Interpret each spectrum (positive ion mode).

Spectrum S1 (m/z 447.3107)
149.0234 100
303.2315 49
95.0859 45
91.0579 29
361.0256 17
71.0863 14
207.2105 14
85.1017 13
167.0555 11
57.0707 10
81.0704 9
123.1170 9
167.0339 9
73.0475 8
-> Ion formula probably C27H43O5+. It comes off at 853 s.
Peak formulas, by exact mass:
207.2105 = C15H27+
167.0339 = C8H7O4+
149.0234 = C8H5O3+
123.1170 = C9H15+
95.0859 = C7H11+
85.1017 = C6H13+
81.0704 = C6H9+
71.0863 = C5H11+
57.0707 = C4H9+

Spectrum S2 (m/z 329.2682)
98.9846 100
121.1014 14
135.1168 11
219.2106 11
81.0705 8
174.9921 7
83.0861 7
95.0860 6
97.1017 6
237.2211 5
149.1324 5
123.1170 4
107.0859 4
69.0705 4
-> Composition C19H37O4+; not identified further. Some main peaks are unassigned, so the spectrum may be mixed. It comes off at 856 s.

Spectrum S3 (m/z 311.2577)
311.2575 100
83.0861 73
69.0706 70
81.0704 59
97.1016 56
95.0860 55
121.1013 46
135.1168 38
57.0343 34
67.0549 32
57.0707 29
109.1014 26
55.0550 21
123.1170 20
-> Ion C19H35O3+, likely [M+H-H2O]+ of C19H36O4; structure open. Likely class: Glycerolipids. It comes off at 856 s.
Peak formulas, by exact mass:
311.2575 = C19H35O3+ (precursor)
135.1168 = C10H15+
123.1170 = C9H15+
121.1013 = C9H13+
109.1014 = C8H13+
97.1016 = C7H13+
95.0860 = C7H11+
83.0861 = C6H11+
81.0704 = C6H9+
69.0706 = C5H9+
67.0549 = C5H7+
57.0707 = C4H9+
57.0343 = C3H5O+
55.0550 = C4H7+

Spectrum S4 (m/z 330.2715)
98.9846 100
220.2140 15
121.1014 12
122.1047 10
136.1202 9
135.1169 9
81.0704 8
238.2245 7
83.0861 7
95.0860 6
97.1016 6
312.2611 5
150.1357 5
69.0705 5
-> Ion formula probably C19H37O4+. What was isolated is the M+1 isotope of that ion. It comes off at 857 s.

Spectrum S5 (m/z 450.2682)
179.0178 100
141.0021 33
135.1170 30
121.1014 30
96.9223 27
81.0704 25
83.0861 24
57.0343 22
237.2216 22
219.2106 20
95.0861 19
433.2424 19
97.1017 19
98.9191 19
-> Losses from the precursor: NH3 to 433.2424. Small ions: 135.1170 C10H15+, 121.1014 C9H13+, 97.1017 C7H13+, 95.0861 C7H11+, 83.0861 C6H11+, 81.0704 C6H9+. It comes off at 857 s.

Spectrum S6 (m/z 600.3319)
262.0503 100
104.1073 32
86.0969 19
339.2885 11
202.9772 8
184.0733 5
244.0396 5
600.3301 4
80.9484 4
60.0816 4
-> Small ions: 104.1073 C5H14NO+, 86.0969 C5H12N+. Often a marker: 104.1073 (choline); isomers are possible. It comes off at 859 s.

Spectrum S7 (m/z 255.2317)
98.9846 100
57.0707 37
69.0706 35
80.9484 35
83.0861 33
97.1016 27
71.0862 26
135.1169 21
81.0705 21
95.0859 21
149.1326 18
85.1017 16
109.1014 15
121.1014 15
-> Composition C16H31O2+; not identified further. It comes off at 859 s.
Peak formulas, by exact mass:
135.1169 = C10H15+
121.1014 = C9H13+
109.1014 = C8H13+
97.1016 = C7H13+
95.0859 = C7H11+
85.1017 = C6H13+
83.0861 = C6H11+
81.0705 = C6H9+
71.0862 = C5H11+
69.0706 = C5H9+
57.0707 = C4H9+

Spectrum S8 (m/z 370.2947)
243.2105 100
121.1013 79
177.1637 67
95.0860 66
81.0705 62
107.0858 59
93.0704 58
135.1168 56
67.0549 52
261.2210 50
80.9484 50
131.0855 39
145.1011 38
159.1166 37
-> Likely the lipid MG 18:3 (C21H36O4, [M+NH4]+). It comes off at 860 s.
Peak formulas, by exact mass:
243.2105 = C18H27+
177.1637 = C13H21+
159.1166 = C12H15+
145.1011 = C11H13+
135.1168 = C10H15+
131.0855 = C10H11+
121.1013 = C9H13+
107.0858 = C8H11+
95.0860 = C7H11+
93.0704 = C7H9+
81.0705 = C6H9+
67.0549 = C5H7+

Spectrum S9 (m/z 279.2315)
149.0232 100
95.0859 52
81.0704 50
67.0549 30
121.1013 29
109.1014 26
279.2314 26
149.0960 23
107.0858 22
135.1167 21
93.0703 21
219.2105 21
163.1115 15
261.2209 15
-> Composition C18H31O2+; not identified further. It comes off at 860 s.
Peak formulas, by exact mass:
279.2314 = C18H31O2+ (precursor)
219.2105 = C16H27+
163.1115 = C11H15O+
149.0960 = C10H13O+
135.1167 = C10H15+
121.1013 = C9H13+
109.1014 = C8H13+
107.0858 = C8H11+
95.0859 = C7H11+
93.0703 = C7H9+
81.0704 = C6H9+
67.0549 = C5H7+

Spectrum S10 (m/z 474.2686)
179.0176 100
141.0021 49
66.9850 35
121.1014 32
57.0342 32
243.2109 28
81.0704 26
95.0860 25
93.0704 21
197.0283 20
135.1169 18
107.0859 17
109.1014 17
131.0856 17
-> Small ions: 135.1169 C10H15+, 131.0856 C10H11+, 121.1014 C9H13+, 109.1014 C8H13+, 107.0859 C8H11+, 95.0860 C7H11+, 93.0704 C7H9+, 81.0704 C6H9+. It comes off at 860 s.

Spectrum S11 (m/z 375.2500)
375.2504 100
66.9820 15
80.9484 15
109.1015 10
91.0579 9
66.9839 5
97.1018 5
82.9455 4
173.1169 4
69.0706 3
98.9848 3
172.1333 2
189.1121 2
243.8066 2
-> Composition C21H36NaO4+; not identified further. Another ion of the same compound would help confirm this. It comes off at 860 s.

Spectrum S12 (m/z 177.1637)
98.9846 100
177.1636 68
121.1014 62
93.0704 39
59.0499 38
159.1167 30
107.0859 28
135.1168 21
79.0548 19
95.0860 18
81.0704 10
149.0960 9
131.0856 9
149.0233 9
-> Ion formula probably C13H21+. May be an in-source fragment. It comes off at 863 s.
Peak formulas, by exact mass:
177.1636 = C13H21+ (precursor)
135.1168 = C10H15+
121.1014 = C9H13+
107.0859 = C8H11+
95.0860 = C7H11+
93.0704 = C7H9+
81.0704 = C6H9+
79.0548 = C6H7+

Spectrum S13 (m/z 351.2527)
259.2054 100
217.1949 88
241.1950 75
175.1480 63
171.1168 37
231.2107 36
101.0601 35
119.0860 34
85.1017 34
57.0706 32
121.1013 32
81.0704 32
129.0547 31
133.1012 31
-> A weak lead: MG 18:4, C21H34O4, [M+H]+. It comes off at 863 s.
Peak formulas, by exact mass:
259.2054 = C18H27O+
241.1950 = C18H25+
231.2107 = C17H27+
217.1949 = C16H25+
175.1480 = C13H19+
171.1168 = C13H15+
133.1012 = C10H13+
129.0547 = C6H9O3+
121.1013 = C9H13+
119.0860 = C9H11+
101.0601 = C5H9O2+
85.1017 = C6H13+
81.0704 = C6H9+
57.0706 = C4H9+

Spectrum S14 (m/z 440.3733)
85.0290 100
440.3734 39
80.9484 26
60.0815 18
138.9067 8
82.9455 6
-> Ion formula probably C26H50NO4+. Another ion of the same compound would help confirm this. It comes off at 866 s.
Peak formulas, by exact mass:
440.3734 = C26H50NO4+ (precursor)
85.0290 = C4H5O2+
60.0815 = C3H10N+

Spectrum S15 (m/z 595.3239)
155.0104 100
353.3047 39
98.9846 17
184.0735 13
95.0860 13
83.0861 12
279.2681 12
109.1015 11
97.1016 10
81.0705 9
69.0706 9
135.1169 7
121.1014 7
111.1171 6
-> Likely the lipid LPI 19:1 (C28H53O12P, [M+H-H2O]+). It comes off at 866 s.
Peak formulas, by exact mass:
279.2681 = C19H35O+
184.0735 = C9H12O4+•
155.0104 = C3H8O5P+
135.1169 = C10H15+
121.1014 = C9H13+
111.1171 = C8H15+
109.1015 = C8H13+
98.9846 = H4O4P+
97.1016 = C7H13+
95.0860 = C7H11+
83.0861 = C6H11+
81.0705 = C6H9+
69.0706 = C5H9+

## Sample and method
Source given for the study: Bathymodiolus antarcticus|1684310
MS platform: Q Exactive
Preparation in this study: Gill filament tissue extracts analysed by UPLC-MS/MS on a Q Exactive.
Material: gill filament
Data set: MetaboLights MTBLS746 - GNPS Spatial metabolomics of in situ, host-microbe interactions (UPLC-MS/MS assay)
